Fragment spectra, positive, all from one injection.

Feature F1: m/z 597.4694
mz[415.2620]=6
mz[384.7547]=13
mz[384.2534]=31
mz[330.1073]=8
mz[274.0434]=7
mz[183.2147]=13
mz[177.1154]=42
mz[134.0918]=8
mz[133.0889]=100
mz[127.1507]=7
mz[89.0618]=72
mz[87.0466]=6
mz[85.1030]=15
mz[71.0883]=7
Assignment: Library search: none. Formula: undetermined. Low-mass fragments fit 127.1507 C9H19+, 89.0618 C4H9O2+, 85.1030 C6H13+. Commonly read as 89.0618 (polyethylene glycol unit), though other structures fit. It comes off at 7.5 min.

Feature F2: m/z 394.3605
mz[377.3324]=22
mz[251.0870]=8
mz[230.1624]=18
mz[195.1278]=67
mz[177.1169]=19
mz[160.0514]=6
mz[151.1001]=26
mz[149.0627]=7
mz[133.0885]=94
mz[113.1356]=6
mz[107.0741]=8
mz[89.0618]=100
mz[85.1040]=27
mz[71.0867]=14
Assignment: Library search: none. Formula: undetermined. Mass differences fit NH3 to 377.3324. Low-mass fragments fit 89.0618 C4H9O2+, 71.0867 C5H11+. Commonly read as 89.0618 (polyethylene glycol unit), though other structures fit. It comes off at 7.5 min.

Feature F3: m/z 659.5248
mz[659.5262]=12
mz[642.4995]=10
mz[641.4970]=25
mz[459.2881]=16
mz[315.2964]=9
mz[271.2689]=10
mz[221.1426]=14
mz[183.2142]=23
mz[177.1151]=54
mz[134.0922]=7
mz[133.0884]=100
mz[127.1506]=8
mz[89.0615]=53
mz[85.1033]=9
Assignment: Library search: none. Formula: undetermined. Low-mass fragments fit 127.1506 C9H19+, 89.0615 C4H9O2+, 85.1033 C6H13+. Commonly read as 89.0615 (polyethylene glycol unit), though other structures fit. It comes off at 7.6 min.

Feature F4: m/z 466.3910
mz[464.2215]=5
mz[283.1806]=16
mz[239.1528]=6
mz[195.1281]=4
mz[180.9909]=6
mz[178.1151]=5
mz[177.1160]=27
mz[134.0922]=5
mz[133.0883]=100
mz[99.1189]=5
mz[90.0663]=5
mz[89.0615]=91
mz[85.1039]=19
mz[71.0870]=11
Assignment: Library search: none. Formula: undetermined. Low-mass fragments fit 89.0615 C4H9O2+, 71.0870 C5H11+. Commonly read as 89.0615 (polyethylene glycol unit), though other structures fit. It comes off at 7.6 min.

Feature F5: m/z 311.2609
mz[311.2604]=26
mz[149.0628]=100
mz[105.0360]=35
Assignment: Ion formula probably C19H35O3+. Another ion of the same compound would help confirm this. Some main peaks are unassigned, so the spectrum may be mixed. It comes off at 7.7 min.

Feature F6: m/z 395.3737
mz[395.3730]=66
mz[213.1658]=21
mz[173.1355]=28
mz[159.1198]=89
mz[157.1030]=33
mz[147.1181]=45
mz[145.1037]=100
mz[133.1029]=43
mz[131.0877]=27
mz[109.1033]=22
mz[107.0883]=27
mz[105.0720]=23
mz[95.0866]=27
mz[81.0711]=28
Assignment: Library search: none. Formula: undetermined. Low-mass fragments fit 109.1033 C8H13+, 95.0866 C7H11+, 81.0711 C6H9+. It comes off at 7.8 min.

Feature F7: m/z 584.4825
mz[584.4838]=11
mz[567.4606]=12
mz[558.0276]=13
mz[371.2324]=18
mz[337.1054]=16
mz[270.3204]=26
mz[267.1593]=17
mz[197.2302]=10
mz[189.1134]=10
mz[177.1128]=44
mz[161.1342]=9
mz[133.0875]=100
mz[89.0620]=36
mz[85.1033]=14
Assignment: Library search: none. Formula: undetermined. Mass differences fit NH3 to 567.4606. Low-mass fragments fit 89.0620 C4H9O2+, 85.1033 C6H13+. Commonly read as 89.0620 (polyethylene glycol unit), though other structures fit. It comes off at 7.9 min.

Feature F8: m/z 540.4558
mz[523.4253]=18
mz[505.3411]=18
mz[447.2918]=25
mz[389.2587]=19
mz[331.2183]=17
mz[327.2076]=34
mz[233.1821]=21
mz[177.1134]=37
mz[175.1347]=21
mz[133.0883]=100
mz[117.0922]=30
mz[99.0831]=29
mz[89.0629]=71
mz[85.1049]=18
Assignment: Ion formula probably C29H58N5O4+. The call may need more than this one scan. It comes off at 7.9 min.
Peak formulas, by exact mass: m/z 523.4253 C29H55N4O4+ (loss of NH3); m/z 327.2076 C15H27N4O4+; m/z 175.1347 C9H19O3+; m/z 117.0922 C6H13O2+

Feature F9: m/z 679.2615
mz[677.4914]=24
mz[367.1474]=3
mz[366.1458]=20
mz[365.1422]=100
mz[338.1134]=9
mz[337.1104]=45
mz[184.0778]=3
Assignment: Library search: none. Ranked ion formulas (unconfirmed): C33H43O15+ (82% of fragment height). It comes off at 8.0 min.

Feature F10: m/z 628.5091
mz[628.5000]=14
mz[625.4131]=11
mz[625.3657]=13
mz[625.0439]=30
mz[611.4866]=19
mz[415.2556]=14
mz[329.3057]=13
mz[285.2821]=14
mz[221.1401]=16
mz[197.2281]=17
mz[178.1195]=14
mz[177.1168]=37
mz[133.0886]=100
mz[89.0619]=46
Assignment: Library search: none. Formula: undetermined. Mass differences fit NH3 to 611.4866. Low-mass fragments fit 89.0619 C4H9O2+. Commonly read as 89.0619 (polyethylene glycol unit), though other structures fit. It comes off at 8.1 min.

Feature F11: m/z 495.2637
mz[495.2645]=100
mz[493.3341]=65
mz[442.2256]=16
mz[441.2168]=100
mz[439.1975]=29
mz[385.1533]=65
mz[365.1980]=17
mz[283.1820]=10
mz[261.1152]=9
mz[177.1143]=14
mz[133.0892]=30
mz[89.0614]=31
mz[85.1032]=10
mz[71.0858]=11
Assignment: Ion formula probably C30H40O4P+. This scan alone may not settle the call. It comes off at 8.1 min.

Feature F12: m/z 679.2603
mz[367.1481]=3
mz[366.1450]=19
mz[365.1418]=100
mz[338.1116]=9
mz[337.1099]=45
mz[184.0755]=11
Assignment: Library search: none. Ranked ion formulas (unconfirmed): C33H43O15+ (96% of fragment height). It comes off at 8.2 min.

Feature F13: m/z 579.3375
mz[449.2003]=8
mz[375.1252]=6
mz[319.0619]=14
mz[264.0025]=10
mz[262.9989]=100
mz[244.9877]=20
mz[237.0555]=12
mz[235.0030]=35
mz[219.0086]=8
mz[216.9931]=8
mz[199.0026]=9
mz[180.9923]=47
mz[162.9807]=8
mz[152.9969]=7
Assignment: Ion formula probably C28H52O10P+. This scan alone may not settle the call. It comes off at 8.2 min.

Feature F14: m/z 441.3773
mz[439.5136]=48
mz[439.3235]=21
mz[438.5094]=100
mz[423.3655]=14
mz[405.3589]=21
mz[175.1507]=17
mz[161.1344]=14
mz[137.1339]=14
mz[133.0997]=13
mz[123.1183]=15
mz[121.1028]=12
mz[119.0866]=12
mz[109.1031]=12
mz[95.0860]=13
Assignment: The ion is C30H49O2+. This scan alone may not settle the call. It comes off at 8.4 min.

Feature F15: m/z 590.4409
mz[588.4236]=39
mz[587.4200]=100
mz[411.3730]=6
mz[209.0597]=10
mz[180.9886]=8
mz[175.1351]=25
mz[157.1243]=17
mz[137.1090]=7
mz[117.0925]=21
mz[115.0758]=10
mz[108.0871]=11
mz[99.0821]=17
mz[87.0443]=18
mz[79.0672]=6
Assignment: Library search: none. Formula: undetermined. Low-mass fragments fit 137.1090 C8H13N2+, 87.0443 C4H7O2+. It comes off at 8.4 min.

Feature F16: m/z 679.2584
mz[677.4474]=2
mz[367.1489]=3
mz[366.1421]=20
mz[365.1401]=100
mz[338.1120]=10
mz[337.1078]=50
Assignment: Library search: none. Ranked ion formulas (unconfirmed): C33H43O15+ (92% of fragment height); C31H44NaO15+ (92% of fragment height). It comes off at 8.7 min.

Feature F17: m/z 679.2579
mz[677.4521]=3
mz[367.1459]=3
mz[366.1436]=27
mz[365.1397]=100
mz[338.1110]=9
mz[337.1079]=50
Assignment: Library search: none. Ranked ion formulas (unconfirmed): C33H43O15+ (85% of fragment height); C31H44NaO15+ (88% of fragment height). It comes off at 8.7 min.

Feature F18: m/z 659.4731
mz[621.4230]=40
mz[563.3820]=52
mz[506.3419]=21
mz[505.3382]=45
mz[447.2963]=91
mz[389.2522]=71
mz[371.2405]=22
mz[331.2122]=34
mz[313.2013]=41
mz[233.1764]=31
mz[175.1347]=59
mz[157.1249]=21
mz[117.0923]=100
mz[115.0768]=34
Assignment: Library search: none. Ranked ion formulas (unconfirmed): C36H67O10+ (80% of fragment height). Low-mass fragments fit 157.1249 C9H17O2+. It comes off at 8.9 min.

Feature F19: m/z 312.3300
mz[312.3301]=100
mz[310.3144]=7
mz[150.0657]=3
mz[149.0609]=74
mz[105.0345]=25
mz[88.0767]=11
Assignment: The ion is C20H42NO+. This scan alone may not settle the call. It comes off at 8.9 min.

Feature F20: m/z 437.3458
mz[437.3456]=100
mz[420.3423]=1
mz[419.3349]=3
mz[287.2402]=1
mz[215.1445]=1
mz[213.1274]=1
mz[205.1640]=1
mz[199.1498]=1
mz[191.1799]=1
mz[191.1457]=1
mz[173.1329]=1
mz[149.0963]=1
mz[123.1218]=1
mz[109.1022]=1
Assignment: The ion is C30H45O2+. Likely class: Prenol lipids. This scan alone may not settle the call. It comes off at 8.9 min.
Peak formulas, by exact mass: m/z 437.3456 C30H45O2+ precursor; m/z 419.3349 C30H43O+ (loss of H2O); m/z 287.2402 C20H31O+; m/z 215.1445 C15H19O+; m/z 213.1274 C15H17O+; m/z 199.1498 C15H19+; m/z 191.1799 C14H23+; m/z 191.1457 C13H19O+; m/z 173.1329 C13H17+; m/z 149.0963 C10H13O+; m/z 109.1022 C8H13+
Structure candidates for C30H44O2 [M+H]+, most likely first: CC1CCC2(C)CCC3(C)C(=CC(=O)C4C5(C)C=CC(=O)C(C)(C)C5CCC43C)C2C1C (in silico), p=0.05; CC1(C)CCC2(C)CCC3(C)C(=CC(=O)C4C5(C)C=CC(=O)C(C)(C)C5CCC43C)C2C1 (in silico), p=0.05; something else, p=0.90

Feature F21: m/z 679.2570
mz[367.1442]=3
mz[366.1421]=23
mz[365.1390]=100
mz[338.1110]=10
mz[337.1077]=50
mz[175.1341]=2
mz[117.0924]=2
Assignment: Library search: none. Ranked ion formulas (unconfirmed): C31H44NaO15+ (96% of fragment height). It comes off at 9.0 min.

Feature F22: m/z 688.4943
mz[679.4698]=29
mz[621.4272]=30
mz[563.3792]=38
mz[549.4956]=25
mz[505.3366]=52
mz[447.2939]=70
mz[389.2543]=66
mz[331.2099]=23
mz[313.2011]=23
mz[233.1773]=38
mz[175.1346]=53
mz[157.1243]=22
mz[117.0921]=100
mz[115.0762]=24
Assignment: Ion formula probably C37H70NO10+. It comes off at 9.0 min.
Peak formulas, by exact mass: m/z 563.3792 C29H55O10+; m/z 549.4956 C35H65O4+; m/z 505.3366 C26H49O9+; m/z 447.2939 C23H43O8+; m/z 389.2543 C20H37O7+; m/z 313.2011 C17H29O5+; m/z 233.1773 C12H25O4+; m/z 175.1346 C9H19O3+; m/z 157.1243 C9H17O2+; m/z 117.0921 C6H13O2+; m/z 115.0762 C6H11O2+

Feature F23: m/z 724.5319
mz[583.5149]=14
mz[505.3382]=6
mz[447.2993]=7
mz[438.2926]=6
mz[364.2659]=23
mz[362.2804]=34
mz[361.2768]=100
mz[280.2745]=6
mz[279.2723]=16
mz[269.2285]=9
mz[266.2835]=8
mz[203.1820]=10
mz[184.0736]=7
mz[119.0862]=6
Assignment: The ion is C41H75NO7P+. This scan alone may not settle the call. It comes off at 9.1 min.
Peak formulas, by exact mass: m/z 583.5149 C39H67O3+; m/z 361.2768 C23H37O3+; m/z 279.2723 C19H35O+; m/z 269.2285 C20H29+; m/z 266.2835 C18H36N+; m/z 203.1820 C15H23+; m/z 184.0736 C5H15NO4P+; m/z 119.0862 C9H11+

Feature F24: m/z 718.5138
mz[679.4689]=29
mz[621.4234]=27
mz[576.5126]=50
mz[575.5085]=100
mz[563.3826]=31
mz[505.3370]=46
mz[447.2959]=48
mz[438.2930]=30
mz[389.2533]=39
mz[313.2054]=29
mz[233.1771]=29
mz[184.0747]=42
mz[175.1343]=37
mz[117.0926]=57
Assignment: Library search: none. Ranked ion formulas (unconfirmed): C38H72NO11+ (95% of fragment height). It comes off at 9.2 min.

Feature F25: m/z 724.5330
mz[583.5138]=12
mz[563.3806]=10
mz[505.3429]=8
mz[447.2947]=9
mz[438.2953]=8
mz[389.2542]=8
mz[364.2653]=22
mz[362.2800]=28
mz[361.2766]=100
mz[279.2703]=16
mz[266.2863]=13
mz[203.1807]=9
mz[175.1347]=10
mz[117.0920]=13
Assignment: A weak lead: PE O-36:5, C41H74NO7P, [M+H]+. It comes off at 9.2 min.
Peak formulas, by exact mass: m/z 583.5138 C39H67O3+; m/z 438.2953 C21H45NO6P+; m/z 361.2766 C23H37O3+; m/z 279.2703 C19H35O+; m/z 266.2863 C18H36N+; m/z 203.1807 C15H23+; m/z 175.1347 C9H19O3+; m/z 117.0920 C6H13O2+

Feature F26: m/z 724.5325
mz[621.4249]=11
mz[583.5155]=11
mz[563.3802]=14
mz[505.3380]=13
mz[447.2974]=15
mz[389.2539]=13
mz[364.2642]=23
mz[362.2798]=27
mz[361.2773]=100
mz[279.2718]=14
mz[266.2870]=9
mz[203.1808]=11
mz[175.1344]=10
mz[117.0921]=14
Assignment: Ion C41H75NO7P+, likely [M+H]+ of C41H74NO7P; structure open. Likely class: Glycerophospholipids. It comes off at 9.2 min.
Peak formulas, by exact mass: m/z 621.4249 C36H62O6P+; m/z 583.5155 C39H67O3+; m/z 361.2773 C23H37O3+; m/z 279.2718 C19H35O+; m/z 266.2870 C18H36N+; m/z 203.1808 C15H23+; m/z 175.1344 C9H19O3+; m/z 117.0921 C6H13O2+

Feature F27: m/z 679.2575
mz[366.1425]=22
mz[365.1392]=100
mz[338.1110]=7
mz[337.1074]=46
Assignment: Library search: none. Ranked ion formulas (unconfirmed): C33H43O15+ (96% of fragment height); C31H44NaO15+ (96% of fragment height). It comes off at 9.2 min.

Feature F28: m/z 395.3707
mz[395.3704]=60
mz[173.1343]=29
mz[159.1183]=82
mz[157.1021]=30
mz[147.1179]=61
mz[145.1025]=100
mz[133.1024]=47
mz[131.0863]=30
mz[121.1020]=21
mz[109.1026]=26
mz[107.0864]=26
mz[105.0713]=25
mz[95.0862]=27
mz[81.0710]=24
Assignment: Ion C29H47+, likely [M+H-2H2O]+ of C29H50O2; structure open. It comes off at 9.3 min.
Peak formulas, by exact mass: m/z 395.3704 C29H47+ precursor; m/z 173.1343 C13H17+; m/z 159.1183 C12H15+; m/z 157.1021 C12H13+; m/z 147.1179 C11H15+; m/z 145.1025 C11H13+; m/z 133.1024 C10H13+; m/z 131.0863 C10H11+; m/z 121.1020 C9H13+; m/z 109.1026 C8H13+; m/z 107.0864 C8H11+; m/z 105.0713 C8H9+; m/z 95.0862 C7H11+; m/z 81.0710 C6H9+

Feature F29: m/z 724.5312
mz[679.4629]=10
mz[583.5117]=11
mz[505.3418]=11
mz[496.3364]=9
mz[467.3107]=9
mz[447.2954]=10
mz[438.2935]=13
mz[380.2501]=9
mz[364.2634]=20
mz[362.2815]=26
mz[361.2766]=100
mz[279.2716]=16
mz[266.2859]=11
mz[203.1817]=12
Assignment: Ion C41H75NO7P+, likely [M+H]+ of C41H74NO7P; structure open. It comes off at 9.4 min.
Peak formulas, by exact mass: m/z 583.5117 C39H67O3+; m/z 496.3364 C24H51NO7P+; m/z 467.3107 C23H48O7P+; m/z 361.2766 C23H37O3+; m/z 279.2716 C19H35O+; m/z 266.2859 C18H36N+; m/z 203.1817 C15H23+

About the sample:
Source: Homo sapiens
MS platform: maXis
Preparation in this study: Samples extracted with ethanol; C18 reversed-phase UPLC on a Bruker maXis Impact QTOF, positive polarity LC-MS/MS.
Method: C18 RP-UPLC maXis Impact positive mode
Clinical group: healthy late preterm infant
Material: oral cavity swab
